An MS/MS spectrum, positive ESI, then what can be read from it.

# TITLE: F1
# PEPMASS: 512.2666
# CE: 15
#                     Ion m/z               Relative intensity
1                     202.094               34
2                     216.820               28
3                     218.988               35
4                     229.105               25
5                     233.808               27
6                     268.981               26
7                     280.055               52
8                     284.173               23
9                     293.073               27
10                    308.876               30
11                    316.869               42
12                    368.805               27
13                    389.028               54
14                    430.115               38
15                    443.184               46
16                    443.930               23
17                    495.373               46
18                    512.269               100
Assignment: No confident match or formula. Retention 9.8 min.

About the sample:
MS platform: Waters SYNAPT G2-S
